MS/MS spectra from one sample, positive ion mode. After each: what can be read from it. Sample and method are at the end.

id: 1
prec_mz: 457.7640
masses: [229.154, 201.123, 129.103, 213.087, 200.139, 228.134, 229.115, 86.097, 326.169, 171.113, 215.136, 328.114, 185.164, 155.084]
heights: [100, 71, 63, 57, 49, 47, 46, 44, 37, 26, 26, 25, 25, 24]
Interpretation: Low-mass fragments fit 129.103 C6H13N2O+, 86.097 C5H12N+. Often a marker: 86.097 (leucine or isoleucine immonium); isomers are possible. Formula: undetermined. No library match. Elutes at 3.6 min.

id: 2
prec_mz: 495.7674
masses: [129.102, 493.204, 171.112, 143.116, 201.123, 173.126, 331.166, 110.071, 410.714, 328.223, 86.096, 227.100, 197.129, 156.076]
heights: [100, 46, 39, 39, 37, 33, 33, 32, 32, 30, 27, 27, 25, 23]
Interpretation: Low-mass fragments fit 86.096 C5H12N+. Often a marker: 86.096 (leucine or isoleucine immonium); isomers are possible. Formula: undetermined. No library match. Elutes at 3.8 min.

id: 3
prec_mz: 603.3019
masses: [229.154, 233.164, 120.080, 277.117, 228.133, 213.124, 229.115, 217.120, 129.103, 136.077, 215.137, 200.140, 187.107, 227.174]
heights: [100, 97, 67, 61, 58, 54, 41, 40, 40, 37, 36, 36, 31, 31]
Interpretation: Low-mass fragments fit 120.080 C8H10N+. Often a marker: 120.080 (phenylalanine immonium); isomers are possible. Formula: undetermined. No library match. Elutes at 3.7 min.

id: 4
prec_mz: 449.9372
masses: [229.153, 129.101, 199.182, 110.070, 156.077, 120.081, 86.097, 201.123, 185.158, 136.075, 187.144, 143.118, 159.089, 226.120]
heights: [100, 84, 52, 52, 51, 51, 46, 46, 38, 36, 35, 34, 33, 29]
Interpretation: Low-mass fragments fit 120.081 C8H10N+, 86.097 C5H12N+. Often a marker: 120.081 (phenylalanine immonium), 86.097 (leucine or isoleucine immonium); isomers are possible. Formula: undetermined. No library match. Elutes at 3.9 min.

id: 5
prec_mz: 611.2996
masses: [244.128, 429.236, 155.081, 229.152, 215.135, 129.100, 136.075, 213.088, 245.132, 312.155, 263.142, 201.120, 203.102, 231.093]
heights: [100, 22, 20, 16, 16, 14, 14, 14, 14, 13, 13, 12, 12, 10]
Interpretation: Formula: undetermined. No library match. Elutes at 3.7 min.

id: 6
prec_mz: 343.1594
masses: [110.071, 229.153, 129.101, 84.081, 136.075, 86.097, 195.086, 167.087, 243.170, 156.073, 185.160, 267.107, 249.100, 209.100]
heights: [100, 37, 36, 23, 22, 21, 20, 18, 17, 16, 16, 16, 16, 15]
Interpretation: Low-mass fragments fit 84.081 C5H10N+. Often a marker: 84.081 (lysine or pipecolate immonium); isomers are possible. Formula: undetermined. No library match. Elutes at 3.6 min.

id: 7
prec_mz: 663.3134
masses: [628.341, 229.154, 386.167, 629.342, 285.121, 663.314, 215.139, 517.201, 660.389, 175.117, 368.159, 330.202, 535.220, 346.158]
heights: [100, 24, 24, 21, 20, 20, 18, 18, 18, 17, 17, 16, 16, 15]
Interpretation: Formula: undetermined. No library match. Elutes at 3.6 min.

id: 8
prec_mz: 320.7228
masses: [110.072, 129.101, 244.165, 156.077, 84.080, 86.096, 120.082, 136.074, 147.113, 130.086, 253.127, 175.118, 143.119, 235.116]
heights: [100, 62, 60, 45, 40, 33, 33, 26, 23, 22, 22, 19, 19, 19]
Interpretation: Low-mass fragments fit 86.096 C5H12N+, 84.080 C5H10N+. Often a marker: 86.096 (leucine or isoleucine immonium), 84.080 (lysine or pipecolate immonium); isomers are possible. Formula: undetermined. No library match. Elutes at 3.8 min.

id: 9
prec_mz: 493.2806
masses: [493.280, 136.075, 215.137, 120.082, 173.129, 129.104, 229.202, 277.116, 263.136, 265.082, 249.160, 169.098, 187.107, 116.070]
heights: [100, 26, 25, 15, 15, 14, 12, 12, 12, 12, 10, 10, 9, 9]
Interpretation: C28H37N4O4+; most likely C28H36N4O4 as [M+H]+. No structure assigned. This scan alone may not settle the call. Elutes at 3.5 min.
Possible structures for C28H36N4O4 [M+H]+ (probability): O=C1C2c3cc(ccc3OC2c2ccc(O)cc2)C2CC(O)=NCCCN1CCCCNCCCN2: 0.22 | O=C1CC2NCCCNCCCCN(CCCN1)C(=O)C=Cc1ccc(O)c(c1)Oc1ccc2cc1: 0.12 | O=C1CC2NCCCNCCCCN(CCCN1)C(=O)C1c3c(cccc32)OC1c1ccc(O)cc1: 0.12 | not listed: 0.54
Peaks: 116.070 = C5H10NO2+ | 136.075 = C8H10NO+ | 173.129 = C8H17N2O2+ | 187.107 = C8H15N2O3+ | 215.137 = C10H19N2O3+ | 229.202 = C11H25N4O+ | 249.160 = C14H21N2O2+ | 265.082 = C15H11N3O2+• | 277.116 = C14H17N2O4+ | 493.280 = C28H37N4O4+ precursor

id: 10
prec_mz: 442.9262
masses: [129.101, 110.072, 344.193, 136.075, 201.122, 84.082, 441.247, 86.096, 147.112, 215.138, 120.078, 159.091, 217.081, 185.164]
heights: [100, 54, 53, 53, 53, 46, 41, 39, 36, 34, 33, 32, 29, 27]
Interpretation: Low-mass fragments fit 159.091 C10H11N2+, 147.112 C6H15N2O2+, 86.096 C5H12N+. Often a marker: 159.091 (tryptophan immonium), 86.096 (leucine or isoleucine immonium); isomers are possible. Formula: undetermined. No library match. Elutes at 3.9 min.

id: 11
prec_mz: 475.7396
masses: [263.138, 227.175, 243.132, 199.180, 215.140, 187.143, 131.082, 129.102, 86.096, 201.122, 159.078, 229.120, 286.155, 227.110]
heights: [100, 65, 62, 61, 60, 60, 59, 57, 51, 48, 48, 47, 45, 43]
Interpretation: Low-mass fragments fit 86.096 C5H12N+. Often a marker: 86.096 (leucine or isoleucine immonium); isomers are possible. Formula: undetermined. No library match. Elutes at 3.6 min.

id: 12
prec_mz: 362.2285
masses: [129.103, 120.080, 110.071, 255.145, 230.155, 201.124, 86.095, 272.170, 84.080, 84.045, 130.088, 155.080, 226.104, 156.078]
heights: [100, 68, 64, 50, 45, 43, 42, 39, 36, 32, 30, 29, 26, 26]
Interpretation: Low-mass fragments fit 129.103 C6H13N2O+, 120.080 C8H10N+, 84.080 C5H10N+, 84.045 C4H6NO+. Often a marker: 120.080 (phenylalanine immonium), 84.080 (lysine or pipecolate immonium), 84.045 (glutamate or glutamine fragment); isomers are possible. Formula candidates: C16H32N3O6+ (81% of fragment height). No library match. Elutes at 3.6 min.

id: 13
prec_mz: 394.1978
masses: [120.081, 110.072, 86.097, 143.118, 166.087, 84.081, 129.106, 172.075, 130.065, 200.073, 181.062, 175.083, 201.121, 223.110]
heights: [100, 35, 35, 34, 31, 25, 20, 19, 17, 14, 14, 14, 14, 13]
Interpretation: C19H28N3O6+; most likely C19H27N3O6 as [M+H]+. No structure assigned. This scan alone may not settle the call. Elutes at 3.6 min.
Peaks: 84.081 = C5H10N+ | 86.097 = C5H12N+ | 120.081 = C8H10N+ | 130.065 = C9H8N+ | 143.118 = C7H15N2O+ | 166.087 = C9H12NO2+ | 172.075 = C11H10NO+ | 181.062 = C11H7N3+• | 223.110 = C16H15O+

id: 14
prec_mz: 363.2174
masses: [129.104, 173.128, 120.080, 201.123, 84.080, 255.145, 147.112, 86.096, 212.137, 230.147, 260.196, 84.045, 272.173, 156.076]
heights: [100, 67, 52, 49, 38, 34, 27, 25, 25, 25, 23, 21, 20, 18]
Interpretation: Low-mass fragments fit 147.112 C6H15N2O2+, 120.080 C8H10N+, 86.096 C5H12N+, 84.080 C5H10N+, 84.045 C4H6NO+. Often a marker: 120.080 (phenylalanine immonium), 86.096 (leucine or isoleucine immonium), 84.080 (lysine or pipecolate immonium); isomers are possible. Formula: undetermined. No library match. Elutes at 3.6 min.

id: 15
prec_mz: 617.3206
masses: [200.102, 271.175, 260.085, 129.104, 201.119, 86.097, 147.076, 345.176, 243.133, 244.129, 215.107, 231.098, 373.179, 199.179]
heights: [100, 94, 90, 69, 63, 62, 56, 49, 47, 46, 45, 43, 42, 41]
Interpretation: Low-mass fragments fit 86.097 C5H12N+. Often a marker: 86.097 (leucine or isoleucine immonium); isomers are possible. Formula: undetermined. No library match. Elutes at 3.8 min.

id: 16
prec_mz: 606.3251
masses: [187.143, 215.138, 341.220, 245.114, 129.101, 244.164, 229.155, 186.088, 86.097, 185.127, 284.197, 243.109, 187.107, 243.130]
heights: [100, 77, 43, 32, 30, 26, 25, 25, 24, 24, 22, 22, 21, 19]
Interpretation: Low-mass fragments fit 86.097 C5H12N+. Often a marker: 86.097 (leucine or isoleucine immonium); isomers are possible. Formula: undetermined. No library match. Elutes at 3.7 min.

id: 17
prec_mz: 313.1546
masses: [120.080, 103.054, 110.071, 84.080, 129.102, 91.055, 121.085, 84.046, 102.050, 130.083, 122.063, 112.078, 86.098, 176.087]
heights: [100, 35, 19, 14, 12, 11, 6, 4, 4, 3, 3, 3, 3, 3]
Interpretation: Likely Phe-Phe, NC(Cc1ccccc1)C(=O)NC(Cc1ccccc1)C(=O)O or a close isomer (C18H20N2O3, [M+H]+). Class: Carboxylic acids and derivatives. Elutes at 3.6 min.
Possible structures for C18H20N2O3 [M+H]+ (probability): Phe-Phe, NC(Cc1ccccc1)C(=O)NC(Cc1ccccc1)C(=O)O: 0.88 | not listed: 0.12
Peaks: 84.080 = C5H10N+ | 91.055 = C7H7+ | 103.054 = C8H7+ | 120.080 = C8H10N+ | 129.102 = C6H13N2O+

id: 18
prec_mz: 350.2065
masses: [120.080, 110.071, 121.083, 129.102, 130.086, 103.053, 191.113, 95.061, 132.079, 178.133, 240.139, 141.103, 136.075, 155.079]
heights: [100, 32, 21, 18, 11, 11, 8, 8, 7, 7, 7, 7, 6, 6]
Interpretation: Ion formula probably C18H28N3O4+. Elutes at 3.7 min.
Possible structures for C18H27N3O4 [M+H]+ (probability): Phe-Ala-Ile, CCC(C)C(NC(=O)C(C)NC(=O)C(N)Cc1ccccc1)C(=O)O: 0.25 | CCC(=O)NC(Cc1ccccc1)C(=O)NC(CCCCN)C(=O)O (in silico): 0.05 | Ala-Phe-Leu, CC(C)CC(NC(=O)C(Cc1ccccc1)NC(=O)C(C)N)C(=O)O: 0.05 | Phe-Ala-Leu, CC(C)CC(NC(=O)C(C)NC(=O)C(N)Cc1ccccc1)C(=O)O: 0.04 | Ala-Phe-Ile, CCC(C)C(NC(=O)C(Cc1ccccc1)NC(=O)C(C)N)C(=O)O: 0.04 | not listed: 0.57
Peaks: 95.061 = C5H7N2+ | 103.053 = C8H7+ | 110.071 = C5H8N3+ | 120.080 = C8H10N+ | 129.102 = C6H13N2O+ | 130.086 = C6H12NO2+ | 132.079 = C9H10N+ | 136.075 = C8H10NO+ | 178.133 = C10H16N3+ | 240.139 = C16H18NO+

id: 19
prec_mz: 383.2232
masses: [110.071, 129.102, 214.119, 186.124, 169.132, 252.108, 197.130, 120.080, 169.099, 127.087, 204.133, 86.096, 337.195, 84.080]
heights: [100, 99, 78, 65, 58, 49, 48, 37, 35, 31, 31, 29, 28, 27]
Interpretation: Low-mass fragments fit 129.102 C6H13N2O+, 127.087 C6H11N2O+, 120.080 C8H10N+, 86.096 C5H12N+, 84.080 C5H10N+. Often a marker: 120.080 (phenylalanine immonium), 86.096 (leucine or isoleucine immonium), 84.080 (lysine or pipecolate immonium); isomers are possible. Formula: undetermined. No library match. Elutes at 3.8 min.

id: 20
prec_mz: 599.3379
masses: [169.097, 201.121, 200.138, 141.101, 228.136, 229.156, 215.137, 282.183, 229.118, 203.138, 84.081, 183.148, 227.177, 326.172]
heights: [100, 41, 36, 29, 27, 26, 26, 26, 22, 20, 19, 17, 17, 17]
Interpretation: C27H47N6O9+; most likely C27H46N6O9 as [M+H]+. No structure assigned. Class: Polypeptides. This scan alone may not settle the call. Elutes at 3.6 min.
Peaks: 84.081 = C5H10N+ | 141.101 = C7H13N2O+ | 169.097 = C8H13N2O2+ | 183.148 = C10H19N2O+ | 200.138 = C9H18N3O2+ | 203.138 = C9H19N2O3+ | 227.177 = C17H23+

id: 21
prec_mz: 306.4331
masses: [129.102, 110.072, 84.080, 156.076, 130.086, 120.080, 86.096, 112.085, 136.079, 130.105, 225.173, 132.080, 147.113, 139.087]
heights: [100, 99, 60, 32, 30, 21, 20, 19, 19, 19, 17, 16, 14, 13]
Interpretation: Low-mass fragments fit 86.096 C5H12N+, 84.080 C5H10N+. Often a marker: 86.096 (leucine or isoleucine immonium), 84.080 (lysine or pipecolate immonium); isomers are possible. Formula: undetermined. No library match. Elutes at 3.8 min.

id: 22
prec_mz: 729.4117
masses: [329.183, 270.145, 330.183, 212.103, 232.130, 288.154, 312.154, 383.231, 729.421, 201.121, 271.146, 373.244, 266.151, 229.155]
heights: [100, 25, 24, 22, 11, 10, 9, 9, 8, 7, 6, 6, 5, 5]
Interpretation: C32H57N8O11+; most likely C32H56N8O11 as [M+H]+. No structure assigned. Class: Polypeptides. Elutes at 3.6 min.
Peaks: 212.103 = C9H14N3O3+ | 229.155 = C11H21N2O3+

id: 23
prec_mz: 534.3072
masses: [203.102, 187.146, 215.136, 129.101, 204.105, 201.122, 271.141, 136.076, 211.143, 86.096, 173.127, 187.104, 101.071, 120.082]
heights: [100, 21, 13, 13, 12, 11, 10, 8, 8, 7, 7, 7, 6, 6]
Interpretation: Low-mass fragments fit 101.071 C4H9N2O+, 86.096 C5H12N+. Formula: undetermined. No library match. Elutes at 3.7 min.

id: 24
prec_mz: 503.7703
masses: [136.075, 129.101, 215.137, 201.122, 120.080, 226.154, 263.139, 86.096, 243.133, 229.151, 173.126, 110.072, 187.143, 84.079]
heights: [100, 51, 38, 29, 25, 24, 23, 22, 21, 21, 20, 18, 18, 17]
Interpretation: Low-mass fragments fit 86.096 C5H12N+. Often a marker: 86.096 (leucine or isoleucine immonium); isomers are possible. Formula: undetermined. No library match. Elutes at 3.9 min.

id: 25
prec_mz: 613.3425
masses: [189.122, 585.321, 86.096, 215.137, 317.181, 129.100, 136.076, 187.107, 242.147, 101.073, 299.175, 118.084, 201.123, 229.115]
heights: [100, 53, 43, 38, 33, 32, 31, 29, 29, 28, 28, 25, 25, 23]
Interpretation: Low-mass fragments fit 136.076 C8H10NO+, 86.096 C5H12N+. Often a marker: 136.076 (tyrosine immonium), 86.096 (leucine or isoleucine immonium); isomers are possible. Formula: undetermined. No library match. Elutes at 3.9 min.

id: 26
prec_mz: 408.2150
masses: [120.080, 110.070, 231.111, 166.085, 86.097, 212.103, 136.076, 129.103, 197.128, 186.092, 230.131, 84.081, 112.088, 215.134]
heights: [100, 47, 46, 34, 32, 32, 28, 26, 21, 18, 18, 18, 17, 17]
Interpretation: Low-mass fragments fit 120.080 C8H10N+, 86.097 C5H12N+, 84.081 C5H10N+. Often a marker: 120.080 (phenylalanine immonium), 86.097 (leucine or isoleucine immonium), 84.081 (lysine or pipecolate immonium); isomers are possible. Formula: undetermined. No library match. Elutes at 3.6 min.

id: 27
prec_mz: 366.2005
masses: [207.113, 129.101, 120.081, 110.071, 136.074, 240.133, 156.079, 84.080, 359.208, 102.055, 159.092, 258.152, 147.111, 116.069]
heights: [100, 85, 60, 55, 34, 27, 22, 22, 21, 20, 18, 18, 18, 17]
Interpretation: Low-mass fragments fit 147.111 C6H15N2O2+, 120.081 C8H10N+, 116.069 C5H10NO2+, 102.055 C4H8NO2+, 84.080 C5H10N+. Often a marker: 120.081 (phenylalanine immonium), 84.080 (lysine or pipecolate immonium); isomers are possible. Formula: undetermined. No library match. Elutes at 3.6 min.

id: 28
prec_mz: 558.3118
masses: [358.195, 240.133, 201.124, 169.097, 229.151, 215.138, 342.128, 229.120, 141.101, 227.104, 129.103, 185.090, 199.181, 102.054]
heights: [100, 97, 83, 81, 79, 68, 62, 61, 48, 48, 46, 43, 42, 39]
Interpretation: Low-mass fragments fit 129.103 C6H13N2O+, 102.054 C4H8NO2+. Formula: undetermined. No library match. Elutes at 3.5 min.

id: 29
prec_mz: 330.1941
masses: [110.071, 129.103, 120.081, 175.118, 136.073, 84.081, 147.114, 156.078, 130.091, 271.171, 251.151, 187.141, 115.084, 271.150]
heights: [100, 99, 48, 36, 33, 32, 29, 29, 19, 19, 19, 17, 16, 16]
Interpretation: Low-mass fragments fit 129.103 C6H13N2O+, 120.081 C8H10N+, 84.081 C5H10N+. Often a marker: 120.081 (phenylalanine immonium), 84.081 (lysine or pipecolate immonium); isomers are possible. Formula: undetermined. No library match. Elutes at 3.8 min.

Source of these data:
Source: Mus musculus
Mass spectrometer: maXis
Method: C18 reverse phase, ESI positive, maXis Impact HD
Extract: methanol-water (7:3)
Material: duodenum
Treatment: vehicle gavage
Background: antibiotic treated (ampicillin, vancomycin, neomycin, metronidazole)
Health: healthy
Project: Antibiotic Mice All Tissue
